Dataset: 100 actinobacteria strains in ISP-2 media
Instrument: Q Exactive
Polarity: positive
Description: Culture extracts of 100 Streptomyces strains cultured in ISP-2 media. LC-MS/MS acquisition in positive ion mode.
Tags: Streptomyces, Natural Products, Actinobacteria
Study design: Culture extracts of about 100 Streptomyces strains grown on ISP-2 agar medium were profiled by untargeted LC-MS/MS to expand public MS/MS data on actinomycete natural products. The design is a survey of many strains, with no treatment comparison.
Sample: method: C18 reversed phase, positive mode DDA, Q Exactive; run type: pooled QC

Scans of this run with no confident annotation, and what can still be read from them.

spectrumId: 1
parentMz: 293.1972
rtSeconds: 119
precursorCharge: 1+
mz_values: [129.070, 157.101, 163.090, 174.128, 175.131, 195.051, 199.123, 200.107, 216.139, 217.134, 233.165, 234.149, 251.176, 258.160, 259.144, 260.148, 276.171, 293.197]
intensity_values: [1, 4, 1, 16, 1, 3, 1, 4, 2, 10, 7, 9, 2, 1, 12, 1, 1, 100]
assignment: ["C10H9+", "C12H13+", null, "C12H16N+", null, null, "C13H15N2+", "C13H14NO+", "C14H18NO+", "C13H17N2O+", "C14H21N2O+", "C14H20NO2+", "C14H23N2O2+", "C15H20N3O+", null, null, "C15H22N3O2+", "C15H25N4O2+ (precursor)"]
Call: Tentative composition C15H25N4O2+.

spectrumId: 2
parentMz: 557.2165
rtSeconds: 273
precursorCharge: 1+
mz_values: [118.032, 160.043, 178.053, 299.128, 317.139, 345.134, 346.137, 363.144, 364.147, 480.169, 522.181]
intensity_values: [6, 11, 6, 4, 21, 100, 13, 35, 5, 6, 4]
assignment: ["C4H8NOS+", "C6H10NO2S+", "C6H12NO3S+", null, null, null, null, null, null, "C23H30NO8S+", "C25H32NO9S+"]
Call: Tentative composition C25H37N2O10S+.

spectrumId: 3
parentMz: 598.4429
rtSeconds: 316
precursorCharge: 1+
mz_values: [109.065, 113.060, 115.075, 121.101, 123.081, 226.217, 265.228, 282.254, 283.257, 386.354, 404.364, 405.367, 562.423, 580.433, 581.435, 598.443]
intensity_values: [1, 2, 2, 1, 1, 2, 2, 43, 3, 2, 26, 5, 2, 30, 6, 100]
assignment: [null, "C6H9O2+", null, null, null, "C14H28NO+", "C16H29N2O+", "C16H32N3O+", null, "C25H44N3+", "C25H46N3O+", null, "C32H56N3O5+", "C32H58N3O6+", null, "C32H60N3O7+ (precursor)"]
Call: C32H60N3O7+; most likely C32H59N3O7 as [M+H]+. No structure assigned.

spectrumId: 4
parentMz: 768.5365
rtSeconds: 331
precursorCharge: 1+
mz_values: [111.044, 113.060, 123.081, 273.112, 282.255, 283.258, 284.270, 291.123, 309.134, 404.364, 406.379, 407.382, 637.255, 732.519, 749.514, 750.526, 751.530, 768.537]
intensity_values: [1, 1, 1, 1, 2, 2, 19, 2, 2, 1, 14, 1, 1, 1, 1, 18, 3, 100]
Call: Mass differences fit H2O to 750.526. Low-mass fragments fit 123.081 C8H11O+. Formula: undetermined. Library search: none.

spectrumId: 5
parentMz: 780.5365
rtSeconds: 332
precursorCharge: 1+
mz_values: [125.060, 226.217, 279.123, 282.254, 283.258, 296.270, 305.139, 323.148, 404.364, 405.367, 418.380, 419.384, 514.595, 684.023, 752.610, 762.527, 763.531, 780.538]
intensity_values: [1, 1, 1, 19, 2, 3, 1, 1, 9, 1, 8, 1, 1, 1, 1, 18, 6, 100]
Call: Mass differences fit H2O to 762.527. Low-mass fragments fit 125.060 C7H9O2+. Formula: undetermined. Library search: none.

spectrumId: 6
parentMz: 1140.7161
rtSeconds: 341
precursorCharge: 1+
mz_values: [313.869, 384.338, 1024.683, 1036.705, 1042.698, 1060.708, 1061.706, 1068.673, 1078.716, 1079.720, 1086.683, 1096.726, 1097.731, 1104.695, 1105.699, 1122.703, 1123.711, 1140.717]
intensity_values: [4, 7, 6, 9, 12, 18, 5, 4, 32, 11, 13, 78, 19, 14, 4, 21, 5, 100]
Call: Tentative composition C64H102NO16+. This scan alone may not settle the call.

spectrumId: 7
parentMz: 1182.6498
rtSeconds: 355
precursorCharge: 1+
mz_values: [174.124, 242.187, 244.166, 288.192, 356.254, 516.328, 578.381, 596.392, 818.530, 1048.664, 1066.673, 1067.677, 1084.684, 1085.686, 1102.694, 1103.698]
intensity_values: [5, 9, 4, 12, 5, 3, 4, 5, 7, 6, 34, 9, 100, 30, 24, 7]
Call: Mass differences fit SO3 to 1102.694. Low-mass fragments fit 174.124 C7H16N3O2+. Formula: undetermined. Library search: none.

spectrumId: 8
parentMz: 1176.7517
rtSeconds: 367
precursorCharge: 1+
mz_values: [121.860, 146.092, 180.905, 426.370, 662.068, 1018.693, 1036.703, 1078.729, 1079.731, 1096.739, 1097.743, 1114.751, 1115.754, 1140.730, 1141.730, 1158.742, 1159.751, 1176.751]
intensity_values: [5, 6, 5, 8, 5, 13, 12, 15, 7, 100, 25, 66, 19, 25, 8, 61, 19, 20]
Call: Mass differences fit H2O to 1158.742, 2 H2O to 1140.730. Low-mass fragments fit 146.092 C5H12N3O2+. Formula: undetermined. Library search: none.

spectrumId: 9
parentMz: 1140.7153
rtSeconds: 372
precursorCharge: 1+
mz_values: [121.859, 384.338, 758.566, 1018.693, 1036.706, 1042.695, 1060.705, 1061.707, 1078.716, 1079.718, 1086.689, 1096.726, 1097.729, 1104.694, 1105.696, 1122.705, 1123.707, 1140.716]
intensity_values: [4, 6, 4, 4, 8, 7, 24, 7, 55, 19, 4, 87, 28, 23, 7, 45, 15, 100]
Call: Tentative composition C64H102NO16+. This scan alone may not settle the call.

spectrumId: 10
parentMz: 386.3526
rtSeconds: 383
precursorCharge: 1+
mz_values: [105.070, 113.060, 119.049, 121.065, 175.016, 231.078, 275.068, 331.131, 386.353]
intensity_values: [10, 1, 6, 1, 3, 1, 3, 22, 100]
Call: Low-mass fragments fit 121.065 C8H9O+, 105.070 C8H9+. Formula: undetermined. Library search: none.

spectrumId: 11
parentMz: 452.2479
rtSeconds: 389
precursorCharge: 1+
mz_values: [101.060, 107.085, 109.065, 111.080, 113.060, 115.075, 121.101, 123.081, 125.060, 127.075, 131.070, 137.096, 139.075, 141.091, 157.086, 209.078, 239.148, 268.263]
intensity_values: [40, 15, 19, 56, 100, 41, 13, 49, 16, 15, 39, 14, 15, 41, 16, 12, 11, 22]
assignment: ["C5H9O2+", "C8H11+", "C7H9O+", "C7H11O+", "C6H9O2+", "C6H11O2+", "C9H13+", "C8H11O+", "C7H9O2+", "C7H11O2+", "C6H11O3+", "C9H13O+", "C8H11O2+", "C8H13O2+", "C8H13O3+", null, "C10H23O6+", "C17H34NO+"]
Call: Tentative composition C20H38NO10+.

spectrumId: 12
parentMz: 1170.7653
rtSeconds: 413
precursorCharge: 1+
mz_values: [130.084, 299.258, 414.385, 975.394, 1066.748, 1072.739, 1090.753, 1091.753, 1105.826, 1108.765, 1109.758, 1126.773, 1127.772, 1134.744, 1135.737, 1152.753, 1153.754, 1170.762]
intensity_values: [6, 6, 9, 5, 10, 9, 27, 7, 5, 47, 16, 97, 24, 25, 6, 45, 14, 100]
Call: Mass differences fit H2O to 1152.753, 2 H2O to 1134.744. Formula: undetermined. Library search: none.

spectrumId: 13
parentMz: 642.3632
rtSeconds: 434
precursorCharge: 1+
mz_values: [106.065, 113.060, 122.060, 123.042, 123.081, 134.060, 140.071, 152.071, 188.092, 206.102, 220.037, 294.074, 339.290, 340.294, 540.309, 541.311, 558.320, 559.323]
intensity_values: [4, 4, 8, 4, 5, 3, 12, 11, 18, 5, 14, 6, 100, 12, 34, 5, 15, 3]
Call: Low-mass fragments fit 152.071 C8H10NO2+, 140.071 C7H10NO2+, 123.081 C8H11O+, 122.060 C7H8NO+. Formula: undetermined. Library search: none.

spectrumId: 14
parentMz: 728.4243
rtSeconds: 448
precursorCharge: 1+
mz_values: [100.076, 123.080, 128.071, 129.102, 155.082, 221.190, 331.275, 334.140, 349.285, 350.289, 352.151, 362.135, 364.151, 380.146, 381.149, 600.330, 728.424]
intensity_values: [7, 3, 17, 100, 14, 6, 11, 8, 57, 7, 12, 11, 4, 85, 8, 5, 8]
assignment: ["C5H10NO+", null, "C6H10NO2+", "C6H13N2O+", "C7H11N2O2+", "C15H25O+", "C21H35N2O+", "C16H20N3O5+", "C21H37N2O2+", null, "C16H22N3O6+", "C17H20N3O6+", "C17H22N3O6+", "C17H22N3O7+", null, "C32H46N3O8+", "C38H58N5O9+ (precursor)"]
Call: Tentative composition C38H58N5O9+.

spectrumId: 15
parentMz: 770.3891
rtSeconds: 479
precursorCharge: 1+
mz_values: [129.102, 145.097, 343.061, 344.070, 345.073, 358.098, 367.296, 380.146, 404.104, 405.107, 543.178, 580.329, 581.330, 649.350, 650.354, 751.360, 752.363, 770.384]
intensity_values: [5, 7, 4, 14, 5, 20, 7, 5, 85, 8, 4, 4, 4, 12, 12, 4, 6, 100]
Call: Low-mass fragments fit 145.097 C6H13N2O2+, 129.102 C6H13N2O+. Formula: undetermined. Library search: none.

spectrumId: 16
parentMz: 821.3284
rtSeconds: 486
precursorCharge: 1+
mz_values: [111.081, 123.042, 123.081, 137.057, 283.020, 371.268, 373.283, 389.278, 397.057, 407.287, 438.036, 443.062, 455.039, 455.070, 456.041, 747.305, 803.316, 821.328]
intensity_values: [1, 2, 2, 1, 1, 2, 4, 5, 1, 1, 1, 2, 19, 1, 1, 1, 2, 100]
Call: Low-mass fragments fit 123.081 C8H11O+, 111.081 C7H11O+. Formula: undetermined. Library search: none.

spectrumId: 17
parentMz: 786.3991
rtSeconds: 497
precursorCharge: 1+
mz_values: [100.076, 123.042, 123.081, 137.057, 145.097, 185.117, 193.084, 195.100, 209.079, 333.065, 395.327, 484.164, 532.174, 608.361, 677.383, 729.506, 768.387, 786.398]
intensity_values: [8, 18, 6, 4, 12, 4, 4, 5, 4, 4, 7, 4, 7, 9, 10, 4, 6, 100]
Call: Low-mass fragments fit 145.097 C6H13N2O2+, 123.081 C8H11O+, 100.076 C5H10NO+. Formula: undetermined. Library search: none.

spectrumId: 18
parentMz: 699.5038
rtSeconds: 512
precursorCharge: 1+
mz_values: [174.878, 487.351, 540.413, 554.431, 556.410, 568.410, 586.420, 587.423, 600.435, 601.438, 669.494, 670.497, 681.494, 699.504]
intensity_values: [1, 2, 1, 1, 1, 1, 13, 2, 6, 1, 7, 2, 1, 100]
assignment: [null, "C27H48N2NaO4+", "C31H55N3NaO3+", null, null, "C32H55N3NaO4+", "C32H57N3NaO5+", null, "C33H59N3NaO5+", null, "C37H66N4NaO5+", null, "C38H66N4NaO5+", "C38H68N4NaO6+ (precursor)"]
Call: Tentative composition C38H68N4NaO6+.

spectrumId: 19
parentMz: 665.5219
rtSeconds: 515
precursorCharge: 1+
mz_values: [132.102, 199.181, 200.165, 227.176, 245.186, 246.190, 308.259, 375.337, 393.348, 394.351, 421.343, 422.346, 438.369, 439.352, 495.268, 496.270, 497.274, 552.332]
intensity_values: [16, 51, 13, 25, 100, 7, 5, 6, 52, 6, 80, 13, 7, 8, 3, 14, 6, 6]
assignment: ["C6H14NO2+", "C11H23N2O+", "C11H22NO2+", "C12H23N2O2+", "C12H25N2O3+", null, "C19H34NO2+", "C24H43N2O+", "C24H45N2O2+", null, "C25H45N2O3+", null, "C25H48N3O3+", null, null, null, null, null]
Call: C37H69N4O6+; most likely C37H68N4O6 as [M+H]+. No structure assigned.

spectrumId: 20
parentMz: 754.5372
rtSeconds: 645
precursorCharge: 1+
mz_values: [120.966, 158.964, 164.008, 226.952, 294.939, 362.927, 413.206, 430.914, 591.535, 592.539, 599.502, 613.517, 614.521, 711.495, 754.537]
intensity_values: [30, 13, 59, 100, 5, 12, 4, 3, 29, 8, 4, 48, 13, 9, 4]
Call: Ion formula C40H78NNaO8P+; adduct and structure open. Much of the strong signal is not assigned to this ion.
